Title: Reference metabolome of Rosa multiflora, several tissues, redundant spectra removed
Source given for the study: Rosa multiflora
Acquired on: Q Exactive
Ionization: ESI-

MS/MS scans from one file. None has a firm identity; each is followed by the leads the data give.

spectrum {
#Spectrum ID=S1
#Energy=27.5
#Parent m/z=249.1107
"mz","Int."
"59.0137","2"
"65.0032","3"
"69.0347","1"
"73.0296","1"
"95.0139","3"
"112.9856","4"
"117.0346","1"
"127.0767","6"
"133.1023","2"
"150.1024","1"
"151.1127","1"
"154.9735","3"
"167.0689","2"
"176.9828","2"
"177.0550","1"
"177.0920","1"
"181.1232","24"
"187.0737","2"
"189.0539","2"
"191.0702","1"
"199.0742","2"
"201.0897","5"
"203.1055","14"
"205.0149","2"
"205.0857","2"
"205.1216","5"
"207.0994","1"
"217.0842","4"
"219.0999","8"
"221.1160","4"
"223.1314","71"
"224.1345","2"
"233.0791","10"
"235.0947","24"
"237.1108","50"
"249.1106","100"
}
Losses from the precursor: CH2O to 219.0999, CH2O2 to 203.1055. Fragments with one fitting formula: 127.0767 C7H11O2-.

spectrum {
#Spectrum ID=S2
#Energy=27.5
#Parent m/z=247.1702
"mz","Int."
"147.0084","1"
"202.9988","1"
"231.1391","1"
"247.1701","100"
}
Tentative composition C16H23O2-.

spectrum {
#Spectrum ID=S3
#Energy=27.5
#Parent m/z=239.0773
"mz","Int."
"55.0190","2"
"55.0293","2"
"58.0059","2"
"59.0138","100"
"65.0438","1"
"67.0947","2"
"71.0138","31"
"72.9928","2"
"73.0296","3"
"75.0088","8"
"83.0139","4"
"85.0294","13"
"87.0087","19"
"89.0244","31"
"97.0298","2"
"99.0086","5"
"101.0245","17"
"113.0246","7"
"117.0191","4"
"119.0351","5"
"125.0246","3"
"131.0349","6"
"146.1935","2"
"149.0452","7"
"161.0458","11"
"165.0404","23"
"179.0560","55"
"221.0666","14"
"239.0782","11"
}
[M+CH3COO]- of C6H12O6; a weak lead is myo-Inositol, OC1C(O)C(O)C(O)C(O)C1O or something close to it. Likely class: Organooxygen compounds. (p = 0.68).
Ranked candidates for C6H12O6 [M+CH3COO]-: myo-Inositol, OC1C(O)C(O)C(O)C(O)C1O: 0.68; other: 0.32
Peak formulas, by exact mass: 239.0782 C8H15O8- (precursor); 221.0666 C8H13O7- (loss of H2O); 179.0560 C6H11O6- (loss of C2H4O2); 165.0404 C5H9O6- (loss of C3H6O2); 161.0458 C6H9O5- (loss of C2H6O3); 149.0452 C5H9O5- (loss of C3H6O3); 131.0349 C5H7O4- (loss of C3H8O4); 119.0351 C4H7O4- (loss of C4H8O4); 113.0246 C5H5O3- (loss of C3H10O5); 101.0245 C4H5O3- (loss of C4H10O5); 99.0086 C4H3O3- (loss of C4H12O5); 89.0244 C3H5O3- (loss of C5H10O5); 87.0087 C3H3O3- (loss of C5H12O5); 85.0294 C4H5O2- (loss of C4H10O6); 75.0088 C2H3O3- (loss of C6H12O5); 71.0138 C3H3O2- (loss of C5H12O6); 59.0138 C2H3O2- (loss of C6H12O6)

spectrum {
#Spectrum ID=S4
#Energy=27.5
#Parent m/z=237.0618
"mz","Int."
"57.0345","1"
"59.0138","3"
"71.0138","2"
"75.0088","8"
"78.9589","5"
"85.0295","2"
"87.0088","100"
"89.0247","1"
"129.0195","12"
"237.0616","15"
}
Tentatively O=C(O)C(=O)CC(O)C(O)C(O)C(O)CO (C8H14O8, [M-H]-). (p = 0.52).
Ranked candidates for C8H14O8 [M-H]-: O=C(O)C(=O)CC(O)C(O)C(O)C(O)CO: 0.52; 3-Deoxy-manno-oct-2-ulosonic acid, O=C(O)C1(O)CC(O)C(O)C(C(O)CO)O1: 0.26; other: 0.22
Peak formulas, by exact mass: 237.0616 C8H13O8- (precursor); 129.0195 C5H5O4- (loss of C3H8O4); 87.0088 C3H3O3- (loss of C5H10O5); 75.0088 C2H3O3- (loss of C6H10O5)

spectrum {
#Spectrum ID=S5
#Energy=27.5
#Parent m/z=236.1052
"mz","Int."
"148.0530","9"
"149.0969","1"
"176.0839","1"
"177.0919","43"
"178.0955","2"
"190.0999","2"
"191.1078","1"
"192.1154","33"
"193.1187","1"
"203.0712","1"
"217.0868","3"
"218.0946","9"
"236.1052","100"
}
Losses from the precursor: H2O to 218.0946, CO2 to 192.1154.

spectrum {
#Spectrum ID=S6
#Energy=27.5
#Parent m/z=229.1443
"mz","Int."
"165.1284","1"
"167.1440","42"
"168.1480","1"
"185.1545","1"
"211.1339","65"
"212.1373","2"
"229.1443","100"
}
[M-H]- of C12H22O4; a weak lead is Dodecanedioic acid, O=C(O)CCCCCCCCCCC(=O)O or something close to it. Likely class: Fatty Acyls. (p = 0.56).
Ranked candidates for C12H22O4 [M-H]-: Dodecanedioic acid, O=C(O)CCCCCCCCCCC(=O)O: 0.56; other: 0.44
Peak formulas, by exact mass: 229.1443 C12H21O4- (precursor); 211.1339 C12H19O3- (loss of H2O); 167.1440 C11H19O- (loss of CH2O3)

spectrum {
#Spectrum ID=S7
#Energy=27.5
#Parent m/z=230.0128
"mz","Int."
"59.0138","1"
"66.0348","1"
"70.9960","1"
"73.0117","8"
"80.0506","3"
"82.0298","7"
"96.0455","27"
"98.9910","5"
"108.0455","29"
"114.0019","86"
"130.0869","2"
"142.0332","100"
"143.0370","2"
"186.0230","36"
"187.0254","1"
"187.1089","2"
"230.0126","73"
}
Tentatively O=C(O)C1CSC2(C(=O)O)CCC(=O)N12 (C8H9NO5S, [M-H]-). Likely class: Carboxylic acids and derivatives. (p = 0.54).
Ranked candidates for C8H9NO5S [M-H]-: O=C(O)C1CSC2(C(=O)O)CCC(=O)N12: 0.54; other: 0.46
Peak formulas, by exact mass: 230.0126 C8H8NO5S- (precursor); 186.0230 C7H8NO3S- (loss of CO2); 142.0332 C6H8NOS- (loss of C2O4); 114.0019 C4H4NOS- (loss of C4H4O4); 108.0455 C6H6NO- (loss of C2H2O4S); 98.9910 C4H3OS- (loss of C4H5NO4); 96.0455 C5H6NO- (loss of C3H2O4S); 82.0298 C4H4NO- (loss of C4H4O4S); 73.0117 C3H5S- (loss of C5H3NO5)

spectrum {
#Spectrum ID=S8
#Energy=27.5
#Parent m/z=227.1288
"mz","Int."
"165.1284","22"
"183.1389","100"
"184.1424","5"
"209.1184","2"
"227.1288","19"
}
Tentatively the lipid FA 12:2;O2 (C12H20O4, [M-H]-). (p = 0.56).
Peak formulas, by exact mass: 227.1288 C12H19O4- (precursor); 183.1389 C11H19O2- (loss of CO2); 165.1284 C11H17O- (loss of CH2O3)

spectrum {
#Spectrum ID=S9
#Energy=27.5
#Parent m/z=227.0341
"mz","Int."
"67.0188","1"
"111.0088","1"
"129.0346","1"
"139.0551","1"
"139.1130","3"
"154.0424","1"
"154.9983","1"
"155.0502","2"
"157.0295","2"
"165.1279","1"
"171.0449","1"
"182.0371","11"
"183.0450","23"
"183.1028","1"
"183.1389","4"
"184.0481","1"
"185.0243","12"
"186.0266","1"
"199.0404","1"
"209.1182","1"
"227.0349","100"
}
[M-H]- of C13H8O4; a weak lead is Urolithin, O=c1oc2cc(O)ccc2c2ccc(O)cc12 or something close to it. (p = 0.51).
Ranked candidates for C13H8O4 [M-H]-: Urolithin, O=c1oc2cc(O)ccc2c2ccc(O)cc12: 0.21; 3,7-dihydroxybenzo[c]chromen-6-one, O=c1oc2cc(O)ccc2c2cccc(O)c12: 0.10; 1,8-dihydroxybenzo[f]chromen-3-one, O=c1cc(O)c2c(ccc3cc(O)ccc32)o1: 0.06; 1,10-dihydroxybenzo[c]chromen-6-one, O=c1oc2cccc(O)c2c2c(O)cccc12: 0.04; other: 0.59
Peak formulas, by exact mass: 227.0349 C13H7O4- (precursor); 183.0450 C12H7O2- (loss of CO2); 155.0502 C11H7O- (loss of C2O3); 139.0551 C11H7- (loss of C2O4)

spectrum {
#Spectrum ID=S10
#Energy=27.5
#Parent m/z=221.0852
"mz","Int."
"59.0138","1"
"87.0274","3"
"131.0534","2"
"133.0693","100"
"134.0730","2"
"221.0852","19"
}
Tentative formulas, best first: C9H17O4S- (score 0.85, explains 91%).

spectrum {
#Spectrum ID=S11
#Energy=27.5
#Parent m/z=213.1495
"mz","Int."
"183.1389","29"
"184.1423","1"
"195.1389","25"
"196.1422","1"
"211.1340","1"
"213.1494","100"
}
Ion C12H21O3-, likely [M-H]- of C12H22O3; structure open. (p = 1.00).
Peak formulas, by exact mass: 213.1494 C12H21O3- (precursor); 195.1389 C12H19O2- (loss of H2O); 183.1389 C11H19O2- (loss of CH2O)

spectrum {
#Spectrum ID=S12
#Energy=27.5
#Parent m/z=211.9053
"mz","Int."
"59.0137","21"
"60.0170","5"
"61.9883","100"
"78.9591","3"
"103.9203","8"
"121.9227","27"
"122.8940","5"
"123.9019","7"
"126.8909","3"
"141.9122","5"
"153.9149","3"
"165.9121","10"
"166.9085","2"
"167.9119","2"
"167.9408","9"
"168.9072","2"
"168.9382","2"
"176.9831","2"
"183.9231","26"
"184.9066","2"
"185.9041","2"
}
Reads as inorganic or metal-containing ion. (p = 0.80)

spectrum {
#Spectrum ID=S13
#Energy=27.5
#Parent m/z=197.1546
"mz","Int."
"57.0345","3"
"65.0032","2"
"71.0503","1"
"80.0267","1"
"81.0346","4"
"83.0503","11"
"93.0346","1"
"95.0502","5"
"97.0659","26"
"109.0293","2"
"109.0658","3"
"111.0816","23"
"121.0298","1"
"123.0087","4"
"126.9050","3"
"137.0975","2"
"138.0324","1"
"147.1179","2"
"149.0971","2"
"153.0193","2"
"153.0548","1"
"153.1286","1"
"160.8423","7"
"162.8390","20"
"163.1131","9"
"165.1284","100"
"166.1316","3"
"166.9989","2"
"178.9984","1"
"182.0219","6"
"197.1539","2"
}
Probably FA 11:1 methyl ester, C12H22O2, as [M-H]-. (p = 0.70).
Peak formulas, by exact mass: 197.1539 C12H21O2- (precursor); 165.1284 C11H17O- (loss of CH4O); 163.1131 C11H15O- (loss of CH6O); 111.0816 C7H11O- (loss of C5H10O); 97.0659 C6H9O- (loss of C6H12O); 95.0502 C6H7O- (loss of C6H14O); 83.0503 C5H7O- (loss of C7H14O)

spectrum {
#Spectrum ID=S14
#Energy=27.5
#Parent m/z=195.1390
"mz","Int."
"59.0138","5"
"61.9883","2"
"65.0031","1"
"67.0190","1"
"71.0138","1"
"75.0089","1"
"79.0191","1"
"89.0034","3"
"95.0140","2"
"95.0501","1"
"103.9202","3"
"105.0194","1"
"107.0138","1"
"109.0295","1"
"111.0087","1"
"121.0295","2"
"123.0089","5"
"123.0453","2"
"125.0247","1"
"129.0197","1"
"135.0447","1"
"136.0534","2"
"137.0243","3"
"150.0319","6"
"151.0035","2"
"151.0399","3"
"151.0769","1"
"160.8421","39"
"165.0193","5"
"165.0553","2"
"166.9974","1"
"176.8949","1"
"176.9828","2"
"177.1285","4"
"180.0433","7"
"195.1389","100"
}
Ion formula C12H19O2-; adduct and structure open.

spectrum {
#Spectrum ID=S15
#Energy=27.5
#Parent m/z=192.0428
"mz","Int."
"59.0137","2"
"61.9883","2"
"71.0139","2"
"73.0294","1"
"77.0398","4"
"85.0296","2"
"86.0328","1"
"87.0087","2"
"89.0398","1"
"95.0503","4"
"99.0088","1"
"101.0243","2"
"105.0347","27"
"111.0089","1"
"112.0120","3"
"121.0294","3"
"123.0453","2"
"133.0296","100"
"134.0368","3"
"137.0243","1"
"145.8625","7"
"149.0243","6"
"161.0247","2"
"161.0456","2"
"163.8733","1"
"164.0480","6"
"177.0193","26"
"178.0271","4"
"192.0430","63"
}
Tentative formulas, best first: C6H11NO4P- (score 0.19, explains 63%). Fragments with one fitting formula: 149.0243 C8H5O3-.

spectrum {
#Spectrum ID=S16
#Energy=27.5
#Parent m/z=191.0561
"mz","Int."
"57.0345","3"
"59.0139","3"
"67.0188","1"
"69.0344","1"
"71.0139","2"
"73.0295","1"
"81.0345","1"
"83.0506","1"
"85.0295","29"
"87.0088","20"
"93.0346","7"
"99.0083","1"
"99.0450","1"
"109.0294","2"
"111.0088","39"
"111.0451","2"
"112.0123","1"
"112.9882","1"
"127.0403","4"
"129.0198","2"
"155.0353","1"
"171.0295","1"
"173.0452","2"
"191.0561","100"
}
Likely Quinic acid, O=C(O)C1(O)CC(O)C(O)C(O)C1 (C7H12O6, [M-H]-). Likely class: Organooxygen compounds. (p = 0.82).
Ranked candidates for C7H12O6 [M-H]-: Quinic acid, O=C(O)C1(O)CC(O)C(O)C(O)C1: 0.82; other: 0.18
Peak formulas, by exact mass: 191.0561 C7H11O6- (precursor); 173.0452 C7H9O5- (loss of H2O); 129.0198 C5H5O4- (loss of C2H6O2); 127.0403 C6H7O3- (loss of CH2O2 + H2O); 111.0451 C6H7O2- (loss of CH4O4); 111.0088 C5H3O3- (loss of C2H8O3); 109.0294 C6H5O2- (loss of CH6O4); 93.0346 C6H5O- (loss of CH6O5); 87.0088 C3H3O3- (loss of C4H8O3); 85.0295 C4H5O2- (loss of C3H6O4); 71.0139 C3H3O2- (loss of C4H8O4); 59.0139 C2H3O2- acetate or sugar cross-ring ion; 57.0345 C3H5O- (loss of C4H6O5)
